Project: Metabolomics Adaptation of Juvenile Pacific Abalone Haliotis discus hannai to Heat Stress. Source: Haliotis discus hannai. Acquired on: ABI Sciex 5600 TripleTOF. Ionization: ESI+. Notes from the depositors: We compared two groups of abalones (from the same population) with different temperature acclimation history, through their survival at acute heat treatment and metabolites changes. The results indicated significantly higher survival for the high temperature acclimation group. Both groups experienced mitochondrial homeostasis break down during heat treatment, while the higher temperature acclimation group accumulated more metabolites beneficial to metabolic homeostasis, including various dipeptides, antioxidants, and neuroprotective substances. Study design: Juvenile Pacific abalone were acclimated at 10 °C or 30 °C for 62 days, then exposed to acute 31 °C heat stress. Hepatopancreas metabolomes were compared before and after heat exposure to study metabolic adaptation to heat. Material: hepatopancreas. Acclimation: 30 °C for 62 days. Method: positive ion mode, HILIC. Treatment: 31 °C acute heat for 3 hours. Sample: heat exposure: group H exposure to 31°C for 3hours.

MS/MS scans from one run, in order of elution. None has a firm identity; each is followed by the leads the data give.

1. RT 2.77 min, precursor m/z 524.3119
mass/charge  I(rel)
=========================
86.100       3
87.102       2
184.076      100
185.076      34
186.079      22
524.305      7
Best ion formula, uncertain: C28H47NO6P+. Estimated probability 0.70.

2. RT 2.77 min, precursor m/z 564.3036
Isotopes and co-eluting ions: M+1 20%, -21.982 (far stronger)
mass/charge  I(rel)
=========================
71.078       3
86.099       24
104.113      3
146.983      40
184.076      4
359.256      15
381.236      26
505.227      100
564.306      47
Ion formula C28H48NNaO7P+; adduct and structure open. Likely class: Glycerophospholipids. Estimated probability 0.97.
Peak assignments: 564.306 C28H48NNaO7P+ (precursor) | 146.983 C2H5NaO4P+ | 86.099 C5H12N+

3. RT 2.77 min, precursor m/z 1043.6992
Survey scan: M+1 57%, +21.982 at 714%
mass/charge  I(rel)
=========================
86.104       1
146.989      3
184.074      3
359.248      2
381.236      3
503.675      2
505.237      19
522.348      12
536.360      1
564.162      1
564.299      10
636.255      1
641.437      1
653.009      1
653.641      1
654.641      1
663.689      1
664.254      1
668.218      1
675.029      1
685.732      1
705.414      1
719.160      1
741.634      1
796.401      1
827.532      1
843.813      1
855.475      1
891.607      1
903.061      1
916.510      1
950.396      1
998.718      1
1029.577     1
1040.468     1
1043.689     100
Ion formula C52H105N2O14P2+; adduct and structure open. Another ion of the same compound would help confirm this.

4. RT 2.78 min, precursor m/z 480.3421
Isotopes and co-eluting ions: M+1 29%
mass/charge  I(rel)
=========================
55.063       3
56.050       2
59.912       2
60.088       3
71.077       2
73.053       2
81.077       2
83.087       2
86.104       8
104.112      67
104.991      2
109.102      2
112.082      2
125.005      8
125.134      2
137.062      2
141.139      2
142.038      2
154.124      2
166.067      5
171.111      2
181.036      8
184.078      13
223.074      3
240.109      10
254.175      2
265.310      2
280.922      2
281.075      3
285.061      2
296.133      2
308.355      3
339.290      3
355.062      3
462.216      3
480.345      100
Ion formula C24H51NO6P+; adduct and structure open.

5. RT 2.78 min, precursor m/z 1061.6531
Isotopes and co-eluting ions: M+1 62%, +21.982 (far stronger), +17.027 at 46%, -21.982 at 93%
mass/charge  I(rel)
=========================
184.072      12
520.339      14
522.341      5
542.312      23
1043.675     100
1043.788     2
Ion formula C52H100N2NaO14P2+; adduct and structure open. Another ion of the same compound would help confirm this.

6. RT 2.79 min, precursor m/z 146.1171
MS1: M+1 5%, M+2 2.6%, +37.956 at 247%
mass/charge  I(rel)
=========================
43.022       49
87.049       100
Ion formula C7H16NO2+; adduct and structure open. Some main peaks are unassigned, so the spectrum may be mixed.

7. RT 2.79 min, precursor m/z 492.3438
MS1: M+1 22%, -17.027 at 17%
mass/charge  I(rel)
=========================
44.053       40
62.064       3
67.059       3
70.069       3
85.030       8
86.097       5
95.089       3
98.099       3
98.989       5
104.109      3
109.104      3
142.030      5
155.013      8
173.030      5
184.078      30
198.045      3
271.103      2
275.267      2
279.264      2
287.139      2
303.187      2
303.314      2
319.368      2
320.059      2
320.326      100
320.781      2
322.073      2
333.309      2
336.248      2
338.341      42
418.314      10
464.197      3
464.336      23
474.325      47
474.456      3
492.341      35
Fragments with one fitting formula: 86.097 C5H12N+, 85.030 C4H5O2+.

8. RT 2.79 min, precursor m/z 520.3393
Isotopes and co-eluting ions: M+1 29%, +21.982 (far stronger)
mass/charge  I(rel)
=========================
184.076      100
Likely the lipid LPC 18:2 (C26H50NO7P, [M+H]+). Estimated probability 0.84.

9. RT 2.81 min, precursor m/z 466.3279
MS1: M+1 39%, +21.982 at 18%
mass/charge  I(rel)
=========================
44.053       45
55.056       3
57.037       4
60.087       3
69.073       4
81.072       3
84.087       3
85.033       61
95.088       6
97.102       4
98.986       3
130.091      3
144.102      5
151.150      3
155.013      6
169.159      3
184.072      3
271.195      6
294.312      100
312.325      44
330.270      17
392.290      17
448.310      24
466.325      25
Best ion formula, uncertain: C23H49NO6P+.

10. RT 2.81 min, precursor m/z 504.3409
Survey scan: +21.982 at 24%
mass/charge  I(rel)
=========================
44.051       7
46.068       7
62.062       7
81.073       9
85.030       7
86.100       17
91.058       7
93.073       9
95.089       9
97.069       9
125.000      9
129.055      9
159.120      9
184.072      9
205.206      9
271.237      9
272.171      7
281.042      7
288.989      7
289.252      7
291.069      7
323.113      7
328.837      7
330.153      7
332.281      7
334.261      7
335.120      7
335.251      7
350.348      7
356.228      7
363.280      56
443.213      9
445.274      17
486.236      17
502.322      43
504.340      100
Losses from the precursor: C3H9N to 445.274. Fragments with one fitting formula: 85.030 C4H5O2+, 44.051 C2H6N+.

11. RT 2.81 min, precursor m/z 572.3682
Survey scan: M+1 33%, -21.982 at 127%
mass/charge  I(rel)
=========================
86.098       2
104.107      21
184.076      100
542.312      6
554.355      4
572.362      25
Best ion formula, uncertain: C28H56NNaO7P+. Another ion of the same compound would help confirm this. Estimated probability 0.80.
Peak assignments: 104.107 C5H14NO+

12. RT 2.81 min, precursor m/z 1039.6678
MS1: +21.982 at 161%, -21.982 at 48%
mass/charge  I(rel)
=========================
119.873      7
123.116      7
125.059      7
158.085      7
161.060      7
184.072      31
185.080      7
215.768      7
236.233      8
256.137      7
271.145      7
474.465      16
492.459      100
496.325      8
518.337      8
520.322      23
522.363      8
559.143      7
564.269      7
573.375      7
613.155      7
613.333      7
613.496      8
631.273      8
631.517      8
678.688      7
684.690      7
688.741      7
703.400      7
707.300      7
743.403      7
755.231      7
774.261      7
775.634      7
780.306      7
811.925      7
Likely the lipid LPC 18:2 (C26H50NO7P, [2M+H]+). Another ion of the same compound would help confirm this. Estimated probability 0.77.
Peak assignments: 688.741 C47H94NO+ | 631.273 C26H49O13P2+ | 185.080 C4H13N2O6+ | 161.060 C10H9O2+

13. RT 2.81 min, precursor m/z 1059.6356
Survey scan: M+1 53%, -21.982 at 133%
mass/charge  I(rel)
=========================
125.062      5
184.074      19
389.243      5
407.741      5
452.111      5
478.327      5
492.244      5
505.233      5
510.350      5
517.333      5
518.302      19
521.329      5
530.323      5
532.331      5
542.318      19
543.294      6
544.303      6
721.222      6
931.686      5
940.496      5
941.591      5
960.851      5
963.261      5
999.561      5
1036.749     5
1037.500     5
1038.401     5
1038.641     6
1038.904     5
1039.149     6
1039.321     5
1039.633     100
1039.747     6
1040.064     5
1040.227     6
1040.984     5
Best ion formula, uncertain: C54H97N2O14P2+. Another ion of the same compound would help confirm this.

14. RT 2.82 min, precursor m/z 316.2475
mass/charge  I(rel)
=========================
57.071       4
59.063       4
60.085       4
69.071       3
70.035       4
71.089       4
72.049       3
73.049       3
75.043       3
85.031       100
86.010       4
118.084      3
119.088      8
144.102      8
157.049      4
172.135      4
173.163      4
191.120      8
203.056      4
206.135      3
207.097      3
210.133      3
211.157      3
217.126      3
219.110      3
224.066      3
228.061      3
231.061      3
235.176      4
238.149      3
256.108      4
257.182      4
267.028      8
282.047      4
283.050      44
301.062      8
Ion formula C17H34NO4+; adduct and structure open. Some main peaks are unassigned, so the spectrum may be mixed.

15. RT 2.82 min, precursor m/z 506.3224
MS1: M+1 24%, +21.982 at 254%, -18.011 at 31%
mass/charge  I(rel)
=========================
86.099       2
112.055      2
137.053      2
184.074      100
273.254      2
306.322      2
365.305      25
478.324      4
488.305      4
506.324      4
Best ion formula, uncertain: C25H49NO7P+. Likely class: Glycerophospholipids. Estimated probability 0.65.
Peak assignments: 506.324 C25H49NO7P+ (precursor) | 365.305 C23H41O3+ | 184.074 C5H15NO4P+

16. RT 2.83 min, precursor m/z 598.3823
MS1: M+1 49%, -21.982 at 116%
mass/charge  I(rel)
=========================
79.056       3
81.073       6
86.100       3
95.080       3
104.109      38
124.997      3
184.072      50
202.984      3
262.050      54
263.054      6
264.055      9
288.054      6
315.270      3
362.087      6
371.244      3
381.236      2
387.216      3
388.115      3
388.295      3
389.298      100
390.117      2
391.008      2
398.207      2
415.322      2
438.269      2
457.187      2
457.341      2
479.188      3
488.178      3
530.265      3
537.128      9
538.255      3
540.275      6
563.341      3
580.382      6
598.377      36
A weak lead: LPC 22:2, C30H58NO7P, [M+Na]+. Another ion of the same compound would help confirm this. Estimated probability 0.53.
Peak assignments: 580.382 C30H56NNaO6P+ | 104.109 C5H14NO+
